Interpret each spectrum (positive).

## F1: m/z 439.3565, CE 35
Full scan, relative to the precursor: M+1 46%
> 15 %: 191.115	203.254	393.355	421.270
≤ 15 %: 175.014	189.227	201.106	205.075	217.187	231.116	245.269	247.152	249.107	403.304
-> Best ion formula, uncertain: C30H47O2+. This scan alone may not settle the call. Much of the strong signal is not assigned to this ion. RT = 3486 s

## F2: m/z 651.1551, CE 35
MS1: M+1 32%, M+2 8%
> 15 %: 271.060 [C15H11O5+]	519.100 [C20H23O16+]
≤ 15 %: 336.870	380.974	403.100	433.111	475.134	501.034	565.115	632.489	633.370
-> Composition C29H31O17+; not identified further. This scan alone may not settle the call. Estimated probability 0.98. RT = 3492 s

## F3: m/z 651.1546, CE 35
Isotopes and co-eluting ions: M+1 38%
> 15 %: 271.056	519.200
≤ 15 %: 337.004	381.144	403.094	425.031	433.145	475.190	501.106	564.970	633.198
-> Composition C29H31O17+; not identified further. This scan alone may not settle the call. RT = 3494 s

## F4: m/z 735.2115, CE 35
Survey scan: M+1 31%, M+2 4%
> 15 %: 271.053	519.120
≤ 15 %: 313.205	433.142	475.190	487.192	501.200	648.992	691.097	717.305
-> Tentative formulas, best first: C38H41O11P2+ 0.31. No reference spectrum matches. RT = 3498 s

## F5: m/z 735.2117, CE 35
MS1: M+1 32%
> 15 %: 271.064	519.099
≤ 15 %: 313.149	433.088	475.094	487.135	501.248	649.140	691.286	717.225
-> Tentative formulas, best first: C28H40N4O17P+ 0.27. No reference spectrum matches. RT = 3500 s

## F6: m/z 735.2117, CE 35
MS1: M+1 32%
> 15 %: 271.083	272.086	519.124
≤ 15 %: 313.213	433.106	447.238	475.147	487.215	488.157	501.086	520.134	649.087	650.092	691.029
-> Tentative formulas, best first: C28H40N4O17P+ 0.12. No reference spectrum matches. RT = 3501 s

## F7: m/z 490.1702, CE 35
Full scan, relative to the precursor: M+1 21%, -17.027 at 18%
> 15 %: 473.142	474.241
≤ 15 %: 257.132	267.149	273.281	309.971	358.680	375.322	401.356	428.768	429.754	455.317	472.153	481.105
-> Tentative formulas, best first: C24H27F2N3O4P+ 0.40; C22H27F3NO8+ 0.19. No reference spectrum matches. RT = 3503 s

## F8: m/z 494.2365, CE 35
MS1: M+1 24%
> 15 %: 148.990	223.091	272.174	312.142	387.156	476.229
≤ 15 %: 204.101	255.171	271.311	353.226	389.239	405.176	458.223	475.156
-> No formula scored well. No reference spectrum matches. RT = 3504 s

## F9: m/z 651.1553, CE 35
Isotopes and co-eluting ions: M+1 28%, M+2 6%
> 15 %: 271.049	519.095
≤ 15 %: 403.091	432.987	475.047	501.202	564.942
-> Composition C29H31O17+; not identified further. This scan alone may not settle the call. Much of the strong signal is not assigned to this ion. RT = 3517 s

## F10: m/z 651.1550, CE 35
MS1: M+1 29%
> 15 %: 271.038	519.197
≤ 15 %: 313.220	403.132	433.046 [C12H17O17+]	475.137	565.054	607.083	633.252
-> Composition C29H31O17+; not identified further. This scan alone may not settle the call. Estimated probability 0.98. RT = 3520 s

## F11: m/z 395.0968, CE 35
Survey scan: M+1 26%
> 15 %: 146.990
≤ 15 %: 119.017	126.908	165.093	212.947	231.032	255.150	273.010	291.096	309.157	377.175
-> Tentative formulas, best first: C20H16FN4O2S+ 0.08. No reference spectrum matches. RT = 3520 s

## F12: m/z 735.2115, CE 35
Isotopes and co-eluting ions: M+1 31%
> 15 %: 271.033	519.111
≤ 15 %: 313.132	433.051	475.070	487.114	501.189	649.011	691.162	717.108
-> Tentative formulas, best first: C28H40N4O17P+ 0.15. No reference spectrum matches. RT = 3523 s

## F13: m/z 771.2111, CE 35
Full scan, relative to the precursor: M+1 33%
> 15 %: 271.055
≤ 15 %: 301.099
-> Best ion formula, uncertain: C37H39O18+. Estimated probability 0.67. RT = 3533 s.
Chance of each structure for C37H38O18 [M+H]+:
- CC(=O)OCC1OC(Oc2cc(O)c3c(=O)c(-c4ccc(O)cc4)coc3c2)C=CC1OC1OC(COC(C)=O)C(OC(C)=O)C(OC(C)=O)C1OC(C)=O, p=18%
- not listed, p=82%

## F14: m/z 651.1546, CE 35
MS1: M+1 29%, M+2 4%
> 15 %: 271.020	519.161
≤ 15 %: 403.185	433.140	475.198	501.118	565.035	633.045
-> Composition C29H31O17+; not identified further. This scan alone may not settle the call. Much of the strong signal is not assigned to this ion. RT = 3543 s

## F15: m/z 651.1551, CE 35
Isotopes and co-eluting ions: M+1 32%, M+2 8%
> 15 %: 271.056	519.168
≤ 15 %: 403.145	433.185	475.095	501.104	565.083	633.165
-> Composition C29H31O17+; not identified further. This scan alone may not settle the call. RT = 3548 s

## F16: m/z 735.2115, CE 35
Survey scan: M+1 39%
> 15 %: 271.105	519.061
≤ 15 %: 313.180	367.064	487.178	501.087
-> Tentative formulas, best first: C28H40N4O17P+ 0.25. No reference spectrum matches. RT = 3550 s

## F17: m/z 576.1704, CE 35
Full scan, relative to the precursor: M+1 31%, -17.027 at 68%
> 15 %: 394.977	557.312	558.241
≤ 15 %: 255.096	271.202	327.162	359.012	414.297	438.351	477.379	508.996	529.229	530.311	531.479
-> Tentative formulas, best first: C27H30NO13+ 0.22. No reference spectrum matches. RT = 3551 s

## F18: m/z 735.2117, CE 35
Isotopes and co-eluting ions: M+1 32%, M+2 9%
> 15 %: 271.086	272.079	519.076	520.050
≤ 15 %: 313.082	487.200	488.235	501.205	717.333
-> Tentative formulas, best first: C28H40N4O17P+ 0.16. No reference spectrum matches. RT = 3555 s

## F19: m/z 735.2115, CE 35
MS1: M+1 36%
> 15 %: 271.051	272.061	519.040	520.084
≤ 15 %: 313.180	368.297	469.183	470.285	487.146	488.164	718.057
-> Tentative formulas, best first: C32H40NaO18+ 0.24. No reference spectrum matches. RT = 3557 s

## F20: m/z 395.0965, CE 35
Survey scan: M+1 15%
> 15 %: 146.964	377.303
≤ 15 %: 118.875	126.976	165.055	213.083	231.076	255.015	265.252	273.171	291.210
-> Composition C18H19O10+; not identified further. This scan alone may not settle the call. Much of the strong signal is not assigned to this ion. RT = 3559 s

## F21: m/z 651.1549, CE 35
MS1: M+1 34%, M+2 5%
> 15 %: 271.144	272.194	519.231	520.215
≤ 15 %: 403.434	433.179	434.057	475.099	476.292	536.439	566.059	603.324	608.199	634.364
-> Composition C29H31O17+; not identified further. This scan alone may not settle the call. Much of the strong signal is not assigned to this ion. RT = 3560 s

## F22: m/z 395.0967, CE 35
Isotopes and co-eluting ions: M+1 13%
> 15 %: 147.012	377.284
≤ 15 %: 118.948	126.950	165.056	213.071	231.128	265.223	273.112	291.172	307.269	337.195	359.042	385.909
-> Composition C18H19O10+; not identified further. This scan alone may not settle the call. Much of the strong signal is not assigned to this ion. RT = 3561 s

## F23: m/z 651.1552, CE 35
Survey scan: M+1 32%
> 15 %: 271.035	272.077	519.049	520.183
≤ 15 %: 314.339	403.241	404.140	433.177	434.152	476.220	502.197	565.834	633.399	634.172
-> Composition C29H31O17+; not identified further. This scan alone may not settle the call. Much of the strong signal is not assigned to this ion. RT = 3562 s

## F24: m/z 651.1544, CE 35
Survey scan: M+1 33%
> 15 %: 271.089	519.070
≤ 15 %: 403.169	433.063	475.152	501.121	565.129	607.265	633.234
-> Composition C29H31O17+; not identified further. This scan alone may not settle the call. Much of the strong signal is not assigned to this ion. RT = 3568 s

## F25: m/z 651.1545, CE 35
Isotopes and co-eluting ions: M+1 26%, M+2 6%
> 15 %: 271.076 [C19H11O2+]	519.166
≤ 15 %: 313.077	403.186	433.037	475.193	501.186	565.036	633.101
-> Composition C29H31O17+; not identified further. This scan alone may not settle the call. Estimated probability 0.98. RT = 3570 s

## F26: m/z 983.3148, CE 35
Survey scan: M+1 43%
> 15 %: 385.150 [C18H25O9+]	519.173	735.224 [C36H40NaO15+]	965.139
≤ 15 %: 271.078 [C10H16NaO7+]	313.142 [C17H22NaO4+]	337.341	367.257	403.229 [C18H36NaO8+]	432.812	543.369	549.198	571.340	819.119
-> Best ion formula, uncertain: C46H56NaO22+. Estimated probability 0.54. RT = 3573 s

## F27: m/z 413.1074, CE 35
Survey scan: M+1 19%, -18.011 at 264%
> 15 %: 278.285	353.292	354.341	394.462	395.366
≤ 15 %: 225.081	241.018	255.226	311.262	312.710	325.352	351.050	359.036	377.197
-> Best ion formula, uncertain: C18H21O11+. This ion alone may not settle the call. Much of the strong signal is not assigned to this ion. RT = 3576 s

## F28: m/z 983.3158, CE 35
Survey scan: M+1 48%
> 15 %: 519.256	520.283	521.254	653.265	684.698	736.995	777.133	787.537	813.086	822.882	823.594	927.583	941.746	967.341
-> Best ion formula, uncertain: C46H56NaO22+. Much of the strong signal is not assigned to this ion. RT = 3582 s

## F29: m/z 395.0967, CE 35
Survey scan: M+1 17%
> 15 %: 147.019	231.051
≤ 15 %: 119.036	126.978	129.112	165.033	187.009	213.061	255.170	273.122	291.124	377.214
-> Composition C18H19O10+; not identified further. This scan alone may not settle the call. Much of the strong signal is not assigned to this ion. RT = 3588 s

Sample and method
Listed for the study as a whole: Petroselinum crispum, blank sample
MS platform: LTQ-FT (Thermo Fisher Scientific)
Sample metadata: organism: Petroselinum crispum; tissue: shoot; treatment: greenhouse grown, 34S labeled
Dataset: LC-MS analysis of parsley
